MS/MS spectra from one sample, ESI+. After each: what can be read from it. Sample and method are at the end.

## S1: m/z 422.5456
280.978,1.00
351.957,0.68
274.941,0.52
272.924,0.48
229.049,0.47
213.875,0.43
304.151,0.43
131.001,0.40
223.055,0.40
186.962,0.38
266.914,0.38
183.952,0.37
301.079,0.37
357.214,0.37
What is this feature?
Likely inorganic or metal-containing ion. Confidence 0.65. It comes off at 2.1 min.

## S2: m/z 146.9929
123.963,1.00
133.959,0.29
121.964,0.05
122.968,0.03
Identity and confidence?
Likely inorganic or metal-containing ion. Confidence 0.80. It comes off at 10.5 min.

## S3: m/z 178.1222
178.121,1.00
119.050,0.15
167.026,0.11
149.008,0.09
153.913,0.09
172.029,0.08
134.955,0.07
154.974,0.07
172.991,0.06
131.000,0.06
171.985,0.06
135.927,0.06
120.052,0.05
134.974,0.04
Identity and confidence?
Ion formula probably C11H16NO+. It comes off at 4.3 min.

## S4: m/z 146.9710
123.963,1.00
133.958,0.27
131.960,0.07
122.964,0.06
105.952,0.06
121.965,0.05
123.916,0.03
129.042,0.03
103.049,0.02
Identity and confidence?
Likely inorganic or metal-containing ion. Confidence 0.80. It comes off at 7.1 min.

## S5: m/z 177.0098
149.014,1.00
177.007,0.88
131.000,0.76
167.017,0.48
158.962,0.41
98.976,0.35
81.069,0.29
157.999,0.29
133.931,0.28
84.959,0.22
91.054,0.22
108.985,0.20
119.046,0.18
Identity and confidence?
Mass differences fit CO to 149.014. It comes off at 1.3 min.

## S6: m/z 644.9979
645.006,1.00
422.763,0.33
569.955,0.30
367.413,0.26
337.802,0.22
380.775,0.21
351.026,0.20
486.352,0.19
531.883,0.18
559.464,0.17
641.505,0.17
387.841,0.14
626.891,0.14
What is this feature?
Likely inorganic or metal-containing ion. Confidence 0.65. It comes off at 0.6 min.

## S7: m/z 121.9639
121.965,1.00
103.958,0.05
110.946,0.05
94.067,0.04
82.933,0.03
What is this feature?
Likely inorganic or metal-containing ion. Confidence 0.65. It comes off at 8.4 min.

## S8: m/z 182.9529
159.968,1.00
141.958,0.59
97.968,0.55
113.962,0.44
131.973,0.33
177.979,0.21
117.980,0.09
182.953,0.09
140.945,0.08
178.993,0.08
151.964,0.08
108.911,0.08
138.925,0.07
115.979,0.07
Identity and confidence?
Likely inorganic or metal-containing ion. Confidence 0.80. It comes off at 0.7 min.

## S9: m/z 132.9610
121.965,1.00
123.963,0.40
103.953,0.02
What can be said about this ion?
Likely inorganic or metal-containing ion. Confidence 0.80. It comes off at 10.4 min.

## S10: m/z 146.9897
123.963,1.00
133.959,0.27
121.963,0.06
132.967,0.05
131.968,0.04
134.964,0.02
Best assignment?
Likely inorganic or metal-containing ion. Confidence 0.80. It comes off at 7.1 min.

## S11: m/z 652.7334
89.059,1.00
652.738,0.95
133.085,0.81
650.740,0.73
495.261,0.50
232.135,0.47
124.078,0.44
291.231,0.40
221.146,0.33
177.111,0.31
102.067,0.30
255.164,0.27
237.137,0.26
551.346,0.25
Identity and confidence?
By mass alone: 89.059 C4H9O2+. Often a marker: 89.059 (polyethylene glycol unit); isomers are possible. It comes off at 6.1 min.

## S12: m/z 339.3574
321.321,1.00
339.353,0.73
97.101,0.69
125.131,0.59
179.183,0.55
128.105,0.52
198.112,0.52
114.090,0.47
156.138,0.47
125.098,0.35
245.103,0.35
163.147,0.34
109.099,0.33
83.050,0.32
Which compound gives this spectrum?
By mass alone: 97.101 C7H13+, 83.050 C5H7O+. It comes off at 9.3 min.

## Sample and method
Species: Homo sapiens
Acquired on: maXis impact HD
Study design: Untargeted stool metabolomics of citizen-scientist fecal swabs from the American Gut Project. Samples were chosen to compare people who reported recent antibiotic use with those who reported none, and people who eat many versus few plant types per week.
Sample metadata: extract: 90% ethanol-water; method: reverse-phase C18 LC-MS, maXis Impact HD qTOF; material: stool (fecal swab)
Data set: American Gut Phase 1 - Metabolomics
Accession: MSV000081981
